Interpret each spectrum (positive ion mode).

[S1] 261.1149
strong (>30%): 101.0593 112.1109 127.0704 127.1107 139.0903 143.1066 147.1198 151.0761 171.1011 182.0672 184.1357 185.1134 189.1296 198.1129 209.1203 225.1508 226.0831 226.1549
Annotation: No formula scored well. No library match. RT = 115 s

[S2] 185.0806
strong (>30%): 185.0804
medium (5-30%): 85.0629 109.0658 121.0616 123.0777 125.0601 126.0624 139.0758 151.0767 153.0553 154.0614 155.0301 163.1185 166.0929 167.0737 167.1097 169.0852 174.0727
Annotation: Composition C9H13O4+; not identified further. RT = 128 s

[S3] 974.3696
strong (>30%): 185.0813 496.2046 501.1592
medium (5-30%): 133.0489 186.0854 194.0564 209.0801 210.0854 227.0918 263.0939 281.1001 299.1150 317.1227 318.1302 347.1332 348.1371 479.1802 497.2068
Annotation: Likely Kelampayoside A, COc1cc(OC2OC(COC3OCC(O)(CO)C3O)C(O)C(O)C2O)cc(OC)c1OC or a close isomer (C20H30O13, [2M+NH4]+). Class: Organooxygen compounds. This ion alone may not settle the call. RT = 139 s.
Peak assignments: 133.0489 C5H9O4+; 185.0813 C9H13O4+; 209.0801 C11H13O4+; 227.0918 C11H15O5+; 317.1227 C14H21O8+; 347.1332 C15H23O9+; 348.1371 C25H18NO+; 479.1802 C38H23+; 501.1592 C22H29O13+

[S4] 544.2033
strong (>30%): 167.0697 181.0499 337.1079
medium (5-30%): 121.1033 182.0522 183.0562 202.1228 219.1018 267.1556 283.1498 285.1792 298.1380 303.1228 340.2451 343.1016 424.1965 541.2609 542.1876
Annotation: Best ion formula, uncertain: C24H34NO13+. RT = 169 s.
Peak assignments: 167.0697 C9H11O3+; 181.0499 C9H9O4+; 202.1228 C13H16NO+; 219.1018 C13H15O3+; 283.1498 C22H19+; 303.1228 C17H19O5+; 343.1016 C15H19O9+; 424.1965 C21H30NO8+

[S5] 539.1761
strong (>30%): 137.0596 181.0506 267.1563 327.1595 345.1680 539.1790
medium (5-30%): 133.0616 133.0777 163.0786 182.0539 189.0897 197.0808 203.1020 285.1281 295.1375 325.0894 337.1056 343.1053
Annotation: Best ion formula, uncertain: C25H31O13+. RT = 181 s.
Peak assignments: 137.0596 C8H9O2+; 181.0506 C9H9O4+; 197.0808 C10H13O4+; 285.1281 C21H17O+; 295.1375 C12H23O8+; 327.1595 C20H23O4+; 345.1680 C20H25O5+; 539.1790 C25H31O13+ (precursor)

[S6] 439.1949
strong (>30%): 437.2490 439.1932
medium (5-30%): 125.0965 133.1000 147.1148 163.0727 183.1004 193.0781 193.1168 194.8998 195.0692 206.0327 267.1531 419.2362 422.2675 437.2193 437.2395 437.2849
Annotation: Small ions: 125.0965 C8H13O+. No formula scored well. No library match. RT = 236 s

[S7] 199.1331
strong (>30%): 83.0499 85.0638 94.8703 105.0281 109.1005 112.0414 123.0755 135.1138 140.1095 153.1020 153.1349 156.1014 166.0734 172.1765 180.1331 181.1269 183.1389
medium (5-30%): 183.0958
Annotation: Composition C11H19O3+; not identified further. This ion alone may not settle the call. Much of the strong signal is not assigned to this ion. RT = 239 s

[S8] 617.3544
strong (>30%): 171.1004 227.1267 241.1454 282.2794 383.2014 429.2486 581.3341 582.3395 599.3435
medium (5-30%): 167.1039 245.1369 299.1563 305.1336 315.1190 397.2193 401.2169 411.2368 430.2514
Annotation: Neutral losses: H2O to 599.3435, 2 H2O to 581.3341. No formula scored well. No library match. RT = 332 s

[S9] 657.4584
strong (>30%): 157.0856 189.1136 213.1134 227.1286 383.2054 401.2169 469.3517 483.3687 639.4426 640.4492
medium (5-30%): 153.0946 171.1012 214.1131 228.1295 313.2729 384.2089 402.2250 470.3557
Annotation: Best ion formula, uncertain: C36H65O10+. RT = 492 s.
Peak assignments: 157.0856 C8H13O3+; 171.1012 C9H15O3+; 213.1134 C11H17O4+; 227.1286 C12H19O4+; 313.2729 C19H37O3+; 383.2054 C20H31O7+; 401.2169 C20H33O8+; 402.2250 C20H34O8+•; 469.3517 C27H49O6+; 483.3687 C28H51O6+; 639.4426 C36H63O9+ (loss of H2O)

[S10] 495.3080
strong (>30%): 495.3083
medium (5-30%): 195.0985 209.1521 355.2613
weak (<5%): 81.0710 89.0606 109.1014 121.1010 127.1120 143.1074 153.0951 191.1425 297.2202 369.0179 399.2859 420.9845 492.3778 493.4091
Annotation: Small ions: 143.1074 C8H15O2+, 127.1120 C8H15O+, 121.1010 C9H13+, 109.1014 C8H13+, 89.0606 C4H9O2+. Commonly read as 89.0606 (polyethylene glycol unit), though other structures fit. No formula scored well. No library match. RT = 511 s

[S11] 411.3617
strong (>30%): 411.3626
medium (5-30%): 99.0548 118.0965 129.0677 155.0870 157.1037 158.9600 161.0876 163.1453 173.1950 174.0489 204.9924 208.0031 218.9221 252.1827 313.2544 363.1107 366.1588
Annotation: Best ion formula, uncertain: C29H47O+. This spectrum alone may not be enough to confirm it. RT = 595 s

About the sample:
Organism or sample type: Homo sapiens
Mass spectrometer: maXis
Preparation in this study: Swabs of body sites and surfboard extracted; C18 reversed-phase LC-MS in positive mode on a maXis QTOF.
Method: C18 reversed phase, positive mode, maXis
Material: skin swab: Hand
Dataset: Surferbiome Ireland
Tags: surfer, american gut
